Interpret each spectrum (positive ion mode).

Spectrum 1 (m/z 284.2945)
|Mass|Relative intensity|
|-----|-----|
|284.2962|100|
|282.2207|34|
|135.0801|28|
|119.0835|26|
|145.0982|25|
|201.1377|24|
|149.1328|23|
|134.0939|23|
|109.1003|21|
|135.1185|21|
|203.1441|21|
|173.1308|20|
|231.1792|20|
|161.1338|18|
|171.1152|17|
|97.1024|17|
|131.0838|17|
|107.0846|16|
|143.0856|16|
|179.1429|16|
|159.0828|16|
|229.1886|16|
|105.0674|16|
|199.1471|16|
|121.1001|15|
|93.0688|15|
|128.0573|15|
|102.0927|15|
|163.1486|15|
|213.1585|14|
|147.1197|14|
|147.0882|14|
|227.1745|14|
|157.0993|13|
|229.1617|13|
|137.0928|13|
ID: Tentative composition C18H38NO+. Much of the strong signal is not assigned to this ion. RT 653 s.

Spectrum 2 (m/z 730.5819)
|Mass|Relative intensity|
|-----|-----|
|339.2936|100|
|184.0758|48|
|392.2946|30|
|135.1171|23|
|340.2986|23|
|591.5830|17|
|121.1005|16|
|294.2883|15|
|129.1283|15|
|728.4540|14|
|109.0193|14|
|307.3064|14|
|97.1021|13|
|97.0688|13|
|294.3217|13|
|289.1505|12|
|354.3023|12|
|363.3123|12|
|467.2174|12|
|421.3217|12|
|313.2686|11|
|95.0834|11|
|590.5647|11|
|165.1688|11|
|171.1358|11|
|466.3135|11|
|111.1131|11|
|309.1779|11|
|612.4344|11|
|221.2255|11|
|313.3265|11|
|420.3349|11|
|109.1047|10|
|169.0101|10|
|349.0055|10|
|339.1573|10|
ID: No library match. Formula: undetermined. Small ions: 135.1171 C10H15+, 129.1283 C8H17O+, 121.1005 C9H13+, 97.1021 C7H13+. RT 661 s.

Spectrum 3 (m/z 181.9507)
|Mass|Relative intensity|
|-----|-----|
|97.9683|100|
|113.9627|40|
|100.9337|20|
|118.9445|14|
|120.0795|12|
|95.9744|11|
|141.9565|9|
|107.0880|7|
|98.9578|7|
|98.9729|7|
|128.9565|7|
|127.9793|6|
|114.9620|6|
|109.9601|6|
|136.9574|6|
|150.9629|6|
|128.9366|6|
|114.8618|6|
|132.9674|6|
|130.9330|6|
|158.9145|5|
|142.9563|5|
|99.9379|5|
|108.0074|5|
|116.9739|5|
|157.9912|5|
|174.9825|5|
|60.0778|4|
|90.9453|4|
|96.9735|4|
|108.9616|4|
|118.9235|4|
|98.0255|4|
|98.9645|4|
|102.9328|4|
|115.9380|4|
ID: Reads as inorganic or metal-containing ion. Confidence 0.80. RT 775 s.

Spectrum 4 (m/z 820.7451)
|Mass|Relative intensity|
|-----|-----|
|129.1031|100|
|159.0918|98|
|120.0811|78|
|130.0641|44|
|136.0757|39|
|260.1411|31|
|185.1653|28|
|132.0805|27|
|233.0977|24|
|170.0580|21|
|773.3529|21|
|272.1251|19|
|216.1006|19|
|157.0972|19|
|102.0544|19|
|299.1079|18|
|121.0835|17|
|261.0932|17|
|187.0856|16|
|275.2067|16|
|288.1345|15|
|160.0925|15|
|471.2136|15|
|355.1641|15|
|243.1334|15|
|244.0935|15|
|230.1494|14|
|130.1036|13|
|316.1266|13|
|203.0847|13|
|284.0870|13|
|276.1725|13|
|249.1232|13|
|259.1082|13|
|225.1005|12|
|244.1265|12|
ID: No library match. Formula: undetermined. Small ions: 132.0805 C9H10N+, 102.0544 C4H8NO2+. RT 815 s.

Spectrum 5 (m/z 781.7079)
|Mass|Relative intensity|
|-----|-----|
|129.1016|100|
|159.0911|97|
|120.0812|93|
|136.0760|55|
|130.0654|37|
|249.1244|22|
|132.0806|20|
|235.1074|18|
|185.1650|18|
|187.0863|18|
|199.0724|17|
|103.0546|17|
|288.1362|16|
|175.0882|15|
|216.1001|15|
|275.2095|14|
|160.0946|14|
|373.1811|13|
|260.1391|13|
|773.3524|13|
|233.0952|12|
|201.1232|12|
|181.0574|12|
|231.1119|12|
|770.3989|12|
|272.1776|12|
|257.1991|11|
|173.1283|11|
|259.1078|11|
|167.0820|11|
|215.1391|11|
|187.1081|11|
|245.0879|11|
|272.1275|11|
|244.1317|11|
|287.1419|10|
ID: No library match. Formula: undetermined. Small ions: 132.0806 C9H10N+, 130.0654 C9H8N+, 103.0546 C8H7+. RT 816 s.

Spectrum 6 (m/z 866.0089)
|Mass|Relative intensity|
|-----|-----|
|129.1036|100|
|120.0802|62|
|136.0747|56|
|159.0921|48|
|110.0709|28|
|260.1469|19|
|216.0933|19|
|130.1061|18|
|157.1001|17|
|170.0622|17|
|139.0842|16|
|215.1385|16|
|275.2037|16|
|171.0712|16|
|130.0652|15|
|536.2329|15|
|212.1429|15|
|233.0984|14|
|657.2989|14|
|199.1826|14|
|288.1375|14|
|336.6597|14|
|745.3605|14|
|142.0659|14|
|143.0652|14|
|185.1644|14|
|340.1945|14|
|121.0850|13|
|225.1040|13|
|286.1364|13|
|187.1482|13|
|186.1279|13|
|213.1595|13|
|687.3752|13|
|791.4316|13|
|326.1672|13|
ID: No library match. Formula: undetermined. Small ions: 142.0659 C10H8N+, 130.0652 C9H8N+. RT 820 s.

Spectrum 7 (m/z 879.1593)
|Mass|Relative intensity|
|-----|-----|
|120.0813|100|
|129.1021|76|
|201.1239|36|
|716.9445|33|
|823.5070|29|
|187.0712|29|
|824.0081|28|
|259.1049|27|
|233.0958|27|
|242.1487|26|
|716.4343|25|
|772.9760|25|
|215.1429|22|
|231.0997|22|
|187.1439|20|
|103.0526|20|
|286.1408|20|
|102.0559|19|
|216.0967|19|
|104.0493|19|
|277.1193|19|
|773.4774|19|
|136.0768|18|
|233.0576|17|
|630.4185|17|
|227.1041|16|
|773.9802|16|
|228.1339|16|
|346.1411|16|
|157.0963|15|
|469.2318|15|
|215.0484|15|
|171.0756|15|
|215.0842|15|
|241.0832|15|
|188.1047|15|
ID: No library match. Formula: undetermined. Small ions: 104.0493 C7H6N+, 102.0559 C4H8NO2+. RT 821 s.

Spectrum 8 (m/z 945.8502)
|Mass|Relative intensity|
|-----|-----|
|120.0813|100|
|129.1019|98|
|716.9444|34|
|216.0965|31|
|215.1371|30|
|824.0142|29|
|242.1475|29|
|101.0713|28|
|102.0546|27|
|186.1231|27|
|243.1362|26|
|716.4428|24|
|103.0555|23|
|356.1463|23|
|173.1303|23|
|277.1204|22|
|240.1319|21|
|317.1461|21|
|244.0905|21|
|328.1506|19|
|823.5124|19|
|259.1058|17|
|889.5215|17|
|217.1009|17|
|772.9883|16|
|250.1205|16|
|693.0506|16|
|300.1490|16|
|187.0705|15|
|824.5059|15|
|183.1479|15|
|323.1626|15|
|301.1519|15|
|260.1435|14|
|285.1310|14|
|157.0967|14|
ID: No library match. Formula: undetermined. Small ions: 102.0546 C4H8NO2+, 101.0713 C4H9N2O+. RT 822 s.

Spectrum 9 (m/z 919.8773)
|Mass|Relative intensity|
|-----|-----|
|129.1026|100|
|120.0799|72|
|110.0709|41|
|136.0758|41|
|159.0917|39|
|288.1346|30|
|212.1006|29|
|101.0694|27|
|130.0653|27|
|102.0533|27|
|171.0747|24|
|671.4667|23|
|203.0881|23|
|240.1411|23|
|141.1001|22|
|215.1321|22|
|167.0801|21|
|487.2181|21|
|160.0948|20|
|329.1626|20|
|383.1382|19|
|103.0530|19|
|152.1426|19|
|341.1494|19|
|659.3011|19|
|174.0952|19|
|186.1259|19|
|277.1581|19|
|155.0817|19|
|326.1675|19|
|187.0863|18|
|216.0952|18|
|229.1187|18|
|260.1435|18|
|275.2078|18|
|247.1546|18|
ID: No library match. Formula: undetermined. Small ions: 152.1426 C10H18N+, 130.0653 C9H8N+, 101.0694 C4H9N2O+. RT 823 s.

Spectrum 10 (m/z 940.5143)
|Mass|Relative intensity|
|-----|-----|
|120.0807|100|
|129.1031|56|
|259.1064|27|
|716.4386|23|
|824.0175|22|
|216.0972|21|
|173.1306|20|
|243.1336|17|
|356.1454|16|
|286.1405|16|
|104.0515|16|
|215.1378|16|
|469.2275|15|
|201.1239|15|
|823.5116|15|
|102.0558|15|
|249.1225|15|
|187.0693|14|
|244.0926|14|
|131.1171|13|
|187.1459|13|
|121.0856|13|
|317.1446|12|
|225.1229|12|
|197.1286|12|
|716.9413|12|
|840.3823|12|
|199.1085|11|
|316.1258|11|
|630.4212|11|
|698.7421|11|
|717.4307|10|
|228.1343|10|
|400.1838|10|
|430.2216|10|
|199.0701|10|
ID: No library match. Formula: undetermined. Small ions: 102.0558 C4H8NO2+. RT 824 s.

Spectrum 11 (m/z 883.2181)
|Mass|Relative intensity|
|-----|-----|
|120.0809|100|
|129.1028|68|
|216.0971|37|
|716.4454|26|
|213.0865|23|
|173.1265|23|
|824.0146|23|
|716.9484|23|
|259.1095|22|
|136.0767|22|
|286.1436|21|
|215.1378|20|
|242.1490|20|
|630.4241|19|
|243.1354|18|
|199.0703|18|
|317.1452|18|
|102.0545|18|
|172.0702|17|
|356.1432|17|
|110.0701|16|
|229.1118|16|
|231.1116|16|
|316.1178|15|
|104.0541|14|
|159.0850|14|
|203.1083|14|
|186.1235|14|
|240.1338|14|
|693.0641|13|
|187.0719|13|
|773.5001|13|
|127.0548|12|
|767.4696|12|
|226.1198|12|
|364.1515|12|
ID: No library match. Formula: undetermined. Small ions: 172.0702 C6H10N3O3+, 127.0548 C10H7+, 102.0545 C4H8NO2+. RT 824 s.

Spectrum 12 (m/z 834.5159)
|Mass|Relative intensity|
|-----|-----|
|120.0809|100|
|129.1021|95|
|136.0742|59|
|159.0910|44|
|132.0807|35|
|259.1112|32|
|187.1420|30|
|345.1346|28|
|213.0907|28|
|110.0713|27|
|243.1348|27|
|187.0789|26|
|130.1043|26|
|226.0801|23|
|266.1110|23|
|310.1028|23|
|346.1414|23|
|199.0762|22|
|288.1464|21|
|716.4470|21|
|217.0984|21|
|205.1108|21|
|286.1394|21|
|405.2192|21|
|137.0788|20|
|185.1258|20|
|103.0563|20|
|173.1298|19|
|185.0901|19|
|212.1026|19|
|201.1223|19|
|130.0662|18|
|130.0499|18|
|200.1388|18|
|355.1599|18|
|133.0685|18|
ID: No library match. Formula: undetermined. Small ions: 132.0807 C9H10N+, 130.0499 C5H8NO3+. RT 825 s.

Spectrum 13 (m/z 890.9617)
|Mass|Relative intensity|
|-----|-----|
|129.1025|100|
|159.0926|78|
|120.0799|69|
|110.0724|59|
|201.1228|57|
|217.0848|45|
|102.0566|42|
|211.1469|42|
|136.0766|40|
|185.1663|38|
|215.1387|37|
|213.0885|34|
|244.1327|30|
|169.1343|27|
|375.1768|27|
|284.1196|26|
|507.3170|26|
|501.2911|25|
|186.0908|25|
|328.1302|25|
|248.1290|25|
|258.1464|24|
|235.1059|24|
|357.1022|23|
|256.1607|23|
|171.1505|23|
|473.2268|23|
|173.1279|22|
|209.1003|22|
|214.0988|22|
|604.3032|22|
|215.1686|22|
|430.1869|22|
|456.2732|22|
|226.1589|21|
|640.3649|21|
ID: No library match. Formula: undetermined. Small ions: 169.1343 C9H17N2O+. RT 825 s.

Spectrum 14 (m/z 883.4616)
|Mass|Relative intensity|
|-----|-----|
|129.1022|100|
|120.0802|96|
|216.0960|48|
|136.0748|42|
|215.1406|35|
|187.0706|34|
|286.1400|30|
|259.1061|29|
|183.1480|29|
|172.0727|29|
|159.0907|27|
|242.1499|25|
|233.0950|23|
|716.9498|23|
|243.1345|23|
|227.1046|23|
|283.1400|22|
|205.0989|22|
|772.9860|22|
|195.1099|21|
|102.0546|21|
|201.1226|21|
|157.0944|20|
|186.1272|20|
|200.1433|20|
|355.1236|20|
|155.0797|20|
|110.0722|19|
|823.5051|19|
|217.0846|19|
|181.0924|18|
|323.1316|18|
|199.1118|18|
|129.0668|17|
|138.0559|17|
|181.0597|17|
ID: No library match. Formula: undetermined. Small ions: 102.0546 C4H8NO2+. RT 825 s.

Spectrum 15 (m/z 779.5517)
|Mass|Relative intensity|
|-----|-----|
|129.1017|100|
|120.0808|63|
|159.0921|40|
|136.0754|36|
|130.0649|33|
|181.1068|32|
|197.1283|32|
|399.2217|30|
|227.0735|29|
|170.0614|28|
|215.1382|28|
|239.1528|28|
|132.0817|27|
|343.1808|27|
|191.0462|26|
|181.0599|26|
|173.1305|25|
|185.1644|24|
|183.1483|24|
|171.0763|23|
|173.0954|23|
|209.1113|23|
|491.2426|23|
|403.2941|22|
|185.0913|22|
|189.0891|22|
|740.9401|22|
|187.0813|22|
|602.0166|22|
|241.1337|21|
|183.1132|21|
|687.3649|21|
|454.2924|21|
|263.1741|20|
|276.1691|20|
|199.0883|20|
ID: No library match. Formula: undetermined. Small ions: 130.0649 C9H8N+. RT 835 s.

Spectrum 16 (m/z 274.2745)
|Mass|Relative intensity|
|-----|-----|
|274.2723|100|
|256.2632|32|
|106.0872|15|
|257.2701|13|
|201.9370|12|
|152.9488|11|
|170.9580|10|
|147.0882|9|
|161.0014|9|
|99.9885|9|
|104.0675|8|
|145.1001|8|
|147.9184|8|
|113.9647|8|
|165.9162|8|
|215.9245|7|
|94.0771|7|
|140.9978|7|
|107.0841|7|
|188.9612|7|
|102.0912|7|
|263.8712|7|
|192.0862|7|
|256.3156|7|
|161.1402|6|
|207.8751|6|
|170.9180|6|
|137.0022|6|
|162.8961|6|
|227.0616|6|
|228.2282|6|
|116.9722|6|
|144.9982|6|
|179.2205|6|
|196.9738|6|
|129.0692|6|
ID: Tentative composition C16H36NO2+. RT 838 s.

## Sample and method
Instrument: maXis
Study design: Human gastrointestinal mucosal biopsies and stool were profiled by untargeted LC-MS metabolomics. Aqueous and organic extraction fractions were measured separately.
Run type: blank
Method: aqueous extract, maXis
Data set: Human dataset
MassIVE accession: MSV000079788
